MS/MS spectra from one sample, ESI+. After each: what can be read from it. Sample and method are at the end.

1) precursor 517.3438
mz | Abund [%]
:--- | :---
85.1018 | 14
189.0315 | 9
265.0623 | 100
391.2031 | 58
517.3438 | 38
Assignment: Best ion formula, uncertain: C31H50O4P+. Likely class: Organic phosphoric acids and derivatives. (p = 0.88). Observed at 12.9 min.
Assigned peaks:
85.1018: C6H13+
189.0315: C7H10O4P+
265.0623: C13H14O4P+
517.3438: C31H50O4P+ (precursor)

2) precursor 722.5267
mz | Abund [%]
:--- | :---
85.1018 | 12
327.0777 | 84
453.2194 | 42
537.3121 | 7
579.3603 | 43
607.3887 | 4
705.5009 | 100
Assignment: Best ion formula, uncertain: C45H73NO4P+. (p = 0.51). Observed at 12.9 min.
Ranked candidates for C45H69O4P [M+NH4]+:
tris(4-nonylphenyl) phosphate, CCCCCCCCCc1ccc(OP(=O)(Oc2ccc(CCCCCCCCC)cc2)Oc2ccc(CCCCCCCCC)cc2)cc1 (0.20)
tris(2-nonylphenyl) phosphate, CCCCCCCCCc1ccccc1OP(=O)(Oc1ccccc1CCCCCCCCC)Oc1ccccc1CCCCCCCCC (0.05)
(3-nonylphenyl) bis(4-nonylphenyl) phosphate, CCCCCCCCCc1ccc(OP(=O)(Oc2ccc(CCCCCCCCC)cc2)Oc2cccc(CCCCCCCCC)c2)cc1 (0.03)
CC(C)CCCCCCc1ccc(OP(=O)(Oc2ccc(CCCCCCC(C)C)cc2)Oc2ccc(CCCCCCC(C)C)cc2)cc1 (in silico) (0.03)
other (0.69)
Assigned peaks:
85.1018: C6H13+
453.2194: C27H34O4P+
579.3603: C36H52O4P+
705.5009: C45H70O4P+

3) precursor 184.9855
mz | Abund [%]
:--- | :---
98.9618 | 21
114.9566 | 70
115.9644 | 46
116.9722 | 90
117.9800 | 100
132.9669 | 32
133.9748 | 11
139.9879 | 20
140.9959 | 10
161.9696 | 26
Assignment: Reads as inorganic or metal-containing ion. (p = 0.80). Observed at 12.9 min.

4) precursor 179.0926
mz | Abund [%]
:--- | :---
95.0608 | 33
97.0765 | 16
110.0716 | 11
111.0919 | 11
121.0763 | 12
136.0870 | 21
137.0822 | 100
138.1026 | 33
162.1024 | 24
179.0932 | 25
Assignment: Ion C8H11N4O+, likely [M+H]+ of C8H10N4O; structure open. (p = 0.86). Observed at 12.9 min.
Assigned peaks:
95.0608: C5H7N2+
97.0765: C5H9N2+
110.0716: C5H8N3+
111.0919: C6H11N2+
121.0763: C7H9N2+
136.0870: C7H10N3+
137.0822: C6H9N4+
179.0932: C8H11N4O+ (precursor)

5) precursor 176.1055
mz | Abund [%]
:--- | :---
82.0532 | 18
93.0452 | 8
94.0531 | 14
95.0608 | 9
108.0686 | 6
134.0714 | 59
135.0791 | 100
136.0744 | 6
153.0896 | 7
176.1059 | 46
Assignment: By mass alone: 134.0714 C7H8N3+. No formula scored well. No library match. Observed at 12.9 min.

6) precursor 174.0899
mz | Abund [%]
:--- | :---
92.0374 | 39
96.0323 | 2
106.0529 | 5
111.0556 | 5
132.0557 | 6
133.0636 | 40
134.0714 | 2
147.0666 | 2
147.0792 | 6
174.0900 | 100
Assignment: Losses from the precursor: HCN to 147.0792. By mass alone: 147.0666 C7H7N4+, 134.0714 C7H8N3+, 132.0557 C7H6N3+. No formula scored well. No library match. Observed at 12.9 min.

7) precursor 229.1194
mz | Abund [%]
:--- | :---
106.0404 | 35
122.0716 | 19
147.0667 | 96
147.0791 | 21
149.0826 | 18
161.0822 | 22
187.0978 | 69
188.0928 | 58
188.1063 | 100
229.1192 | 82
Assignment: Best ion formula, uncertain: C11H13N6+. (p = 0.57). Observed at 13.0 min.
Assigned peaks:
106.0404: C5H4N3+
122.0716: C6H8N3+
147.0667: C7H7N4+
147.0791: C8H9N3+•
149.0826: C7H9N4+
161.0822: C8H9N4+
187.0978: C10H11N4+
188.0928: C9H10N5+
188.1063: C10H12N4+•
229.1192: C11H13N6+ (precursor)

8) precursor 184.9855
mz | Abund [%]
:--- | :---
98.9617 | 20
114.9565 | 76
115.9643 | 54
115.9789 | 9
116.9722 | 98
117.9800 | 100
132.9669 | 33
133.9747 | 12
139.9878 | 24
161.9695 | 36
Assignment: Reads as inorganic or metal-containing ion. (p = 0.80). Observed at 13.0 min.

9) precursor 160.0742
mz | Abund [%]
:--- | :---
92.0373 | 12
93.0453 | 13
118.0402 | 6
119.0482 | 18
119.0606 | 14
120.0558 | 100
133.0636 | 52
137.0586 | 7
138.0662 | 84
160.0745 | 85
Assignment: Losses from the precursor: HCN to 133.0636. By mass alone: 120.0558 C6H6N3+, 119.0606 C7H7N2+, 118.0402 C6H4N3+, 93.0453 C5H5N2+. No formula scored well. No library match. Observed at 13.0 min.

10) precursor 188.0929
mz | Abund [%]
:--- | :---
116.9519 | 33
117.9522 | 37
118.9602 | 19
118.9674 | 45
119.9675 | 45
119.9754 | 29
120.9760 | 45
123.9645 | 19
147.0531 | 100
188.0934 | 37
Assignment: The ion is C9H10N5+. A better scan would help confirm this. Much of the strong signal is not assigned to this ion. Observed at 13.1 min.

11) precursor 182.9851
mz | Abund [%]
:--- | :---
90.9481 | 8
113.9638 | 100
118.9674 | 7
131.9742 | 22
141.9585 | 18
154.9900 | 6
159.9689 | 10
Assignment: Reads as inorganic or metal-containing ion. (p = 0.80). Observed at 13.1 min.

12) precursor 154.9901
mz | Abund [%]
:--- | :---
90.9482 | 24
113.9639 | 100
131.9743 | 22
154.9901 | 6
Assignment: Reads as inorganic or metal-containing ion. (p = 0.80). Observed at 13.1 min.

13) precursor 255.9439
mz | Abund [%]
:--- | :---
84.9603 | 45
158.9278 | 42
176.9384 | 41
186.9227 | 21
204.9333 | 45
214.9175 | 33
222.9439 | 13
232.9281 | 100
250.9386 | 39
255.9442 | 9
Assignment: Reads as inorganic or metal-containing ion. (p = 0.80). Observed at 13.1 min.

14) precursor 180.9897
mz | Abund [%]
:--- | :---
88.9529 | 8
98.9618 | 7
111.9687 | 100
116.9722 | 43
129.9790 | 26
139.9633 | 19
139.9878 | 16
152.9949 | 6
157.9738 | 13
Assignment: Reads as inorganic or metal-containing ion. (p = 0.80). Observed at 13.1 min.

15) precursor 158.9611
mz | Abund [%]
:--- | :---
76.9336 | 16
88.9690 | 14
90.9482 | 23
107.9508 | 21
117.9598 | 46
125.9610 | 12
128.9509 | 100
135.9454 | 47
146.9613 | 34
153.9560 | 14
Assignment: Reads as inorganic or metal-containing ion. (p = 0.80). Observed at 13.2 min.

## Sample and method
Source given for the study: environmental samples
MS platform: Q Exactive
This injection: storage ph: 2; treatment: xenobiotic mix spike; time: 20 h; setting: coastal seawater pier; material: seawater extracted on PPL resin; dose: 100 ng
Data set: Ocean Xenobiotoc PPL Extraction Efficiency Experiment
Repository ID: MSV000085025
